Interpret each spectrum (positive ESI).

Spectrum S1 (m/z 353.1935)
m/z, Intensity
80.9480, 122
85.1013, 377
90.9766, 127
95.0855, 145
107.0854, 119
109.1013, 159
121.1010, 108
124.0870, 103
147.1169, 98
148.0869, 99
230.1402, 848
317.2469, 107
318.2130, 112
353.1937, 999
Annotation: By mass alone: 148.0869 C8H10N3+, 147.1169 C11H15+, 124.0870 C6H10N3+, 121.1010 C9H13+, 109.1013 C8H13+, 107.0854 C8H11+, 95.0855 C7H11+, 85.1013 C6H13+. Eluted at 9.8 min.

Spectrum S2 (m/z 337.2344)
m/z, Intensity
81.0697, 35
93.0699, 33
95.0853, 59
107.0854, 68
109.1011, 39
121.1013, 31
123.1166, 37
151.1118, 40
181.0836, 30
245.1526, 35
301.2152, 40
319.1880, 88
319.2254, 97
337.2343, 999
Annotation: By mass alone: 123.1166 C9H15+, 121.1013 C9H13+, 109.1011 C8H13+, 107.0854 C8H11+, 95.0853 C7H11+, 93.0699 C7H9+, 81.0697 C6H9+. Eluted at 9.8 min.

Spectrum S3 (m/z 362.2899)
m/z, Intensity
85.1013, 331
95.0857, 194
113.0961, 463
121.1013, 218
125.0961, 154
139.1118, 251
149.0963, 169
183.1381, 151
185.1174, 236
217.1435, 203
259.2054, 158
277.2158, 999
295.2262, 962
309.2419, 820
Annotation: By mass alone: 149.0963 C10H13O+, 139.1118 C9H15O+, 125.0961 C8H13O+, 121.1013 C9H13+, 113.0961 C7H13O+, 95.0857 C7H11+, 85.1013 C6H13+. Eluted at 9.6 min.

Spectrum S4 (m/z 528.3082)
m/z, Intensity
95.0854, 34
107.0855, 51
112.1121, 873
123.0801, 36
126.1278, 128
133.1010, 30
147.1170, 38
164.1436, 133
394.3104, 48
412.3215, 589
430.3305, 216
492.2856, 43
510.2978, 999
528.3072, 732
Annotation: By mass alone: 164.1436 C11H18N+, 126.1278 C8H16N+, 112.1121 C7H14N+, 107.0855 C8H11+. Eluted at 9.6 min.

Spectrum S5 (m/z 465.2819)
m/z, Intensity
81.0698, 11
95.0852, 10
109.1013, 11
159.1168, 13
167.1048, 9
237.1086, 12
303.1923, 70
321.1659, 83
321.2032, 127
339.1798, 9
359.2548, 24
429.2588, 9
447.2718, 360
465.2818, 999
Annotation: Unassigned. Eluted at 9.6 min.

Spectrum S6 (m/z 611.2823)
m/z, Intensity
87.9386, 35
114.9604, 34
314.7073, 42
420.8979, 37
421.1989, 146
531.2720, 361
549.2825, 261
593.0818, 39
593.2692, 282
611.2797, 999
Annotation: Unknown. Eluted at 9.7 min.

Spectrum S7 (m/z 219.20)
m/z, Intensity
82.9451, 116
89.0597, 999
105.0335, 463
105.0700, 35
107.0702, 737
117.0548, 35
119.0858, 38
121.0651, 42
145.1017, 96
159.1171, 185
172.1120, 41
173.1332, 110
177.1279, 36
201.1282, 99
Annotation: No confident match or formula. Eluted at 9.5 min.

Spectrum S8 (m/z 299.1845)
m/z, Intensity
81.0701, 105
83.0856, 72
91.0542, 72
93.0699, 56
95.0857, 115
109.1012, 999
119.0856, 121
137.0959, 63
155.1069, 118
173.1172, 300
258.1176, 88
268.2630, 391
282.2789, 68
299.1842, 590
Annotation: By mass alone: 173.1172 C9H17O3+, 155.1069 C9H15O2+, 137.0959 C9H13O+, 119.0856 C9H11+, 109.1012 C8H13+, 95.0857 C7H11+, 93.0699 C7H9+, 91.0542 C7H7+, 83.0856 C6H11+, 81.0701 C6H9+. Eluted at 9.6 min.

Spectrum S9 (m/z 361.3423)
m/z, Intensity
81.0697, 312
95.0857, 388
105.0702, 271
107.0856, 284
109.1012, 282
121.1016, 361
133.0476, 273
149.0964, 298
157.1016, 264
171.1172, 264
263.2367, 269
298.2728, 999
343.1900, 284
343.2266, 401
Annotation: By mass alone: 157.1016 C12H13+, 149.0964 C10H13O+, 121.1016 C9H13+, 109.1012 C8H13+, 107.0856 C8H11+, 105.0702 C8H9+, 95.0857 C7H11+, 81.0697 C6H9+. Eluted at 9.6 min.

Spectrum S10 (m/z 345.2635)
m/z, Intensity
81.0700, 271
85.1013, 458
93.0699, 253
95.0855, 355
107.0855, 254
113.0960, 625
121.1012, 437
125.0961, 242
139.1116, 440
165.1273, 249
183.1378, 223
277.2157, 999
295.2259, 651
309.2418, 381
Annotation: By mass alone: 139.1116 C9H15O+, 125.0961 C8H13O+, 121.1012 C9H13+, 113.0960 C7H13O+, 107.0855 C8H11+, 95.0855 C7H11+, 93.0699 C7H9+, 85.1013 C6H13+, 81.0700 C6H9+. Eluted at 9.6 min.

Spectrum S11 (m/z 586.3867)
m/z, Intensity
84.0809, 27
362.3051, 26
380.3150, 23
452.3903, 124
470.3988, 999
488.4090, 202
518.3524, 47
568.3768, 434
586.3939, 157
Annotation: Unassigned. Eluted at 9.7 min.

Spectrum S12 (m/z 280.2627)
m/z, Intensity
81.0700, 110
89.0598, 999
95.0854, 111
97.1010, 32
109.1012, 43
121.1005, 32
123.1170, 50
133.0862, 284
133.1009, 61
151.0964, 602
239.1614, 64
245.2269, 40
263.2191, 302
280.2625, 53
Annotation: By mass alone: 123.1170 C9H15+, 95.0854 C7H11+, 81.0700 C6H9+. Eluted at 9.5 min.

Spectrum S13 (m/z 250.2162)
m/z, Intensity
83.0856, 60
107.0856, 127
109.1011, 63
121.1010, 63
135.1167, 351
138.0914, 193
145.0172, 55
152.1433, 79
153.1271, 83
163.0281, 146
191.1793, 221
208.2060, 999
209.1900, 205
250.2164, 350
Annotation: By mass alone: 152.1433 C10H18N+, 138.0914 C8H12NO+, 135.1167 C10H15+, 121.1010 C9H13+, 109.1011 C8H13+, 107.0856 C8H11+, 83.0856 C6H11+. Eluted at 9.5 min.

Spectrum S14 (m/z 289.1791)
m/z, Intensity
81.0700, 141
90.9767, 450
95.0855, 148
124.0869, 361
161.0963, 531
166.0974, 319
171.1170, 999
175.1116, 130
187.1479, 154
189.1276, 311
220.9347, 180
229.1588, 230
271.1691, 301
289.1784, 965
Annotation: By mass alone: 171.1170 C13H15+, 124.0869 C6H10N3+, 95.0855 C7H11+, 81.0700 C6H9+. Eluted at 9.5 min.

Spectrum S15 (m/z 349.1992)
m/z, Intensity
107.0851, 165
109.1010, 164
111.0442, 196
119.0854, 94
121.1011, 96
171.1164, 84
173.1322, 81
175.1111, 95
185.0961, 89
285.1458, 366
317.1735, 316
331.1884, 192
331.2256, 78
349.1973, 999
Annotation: By mass alone: 173.1322 C13H17+, 171.1164 C13H15+, 121.1011 C9H13+, 119.0854 C9H11+, 111.0442 C6H7O2+, 109.1010 C8H13+, 107.0851 C8H11+. Eluted at 9.8 min.

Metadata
Source given for the study: environmental samples
Mass spectrometer: Q Exactive
Material: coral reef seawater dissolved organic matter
Setting: coral reef
Extract: PPL solid phase extraction
Project: Coral Reef DOM - HRAMP
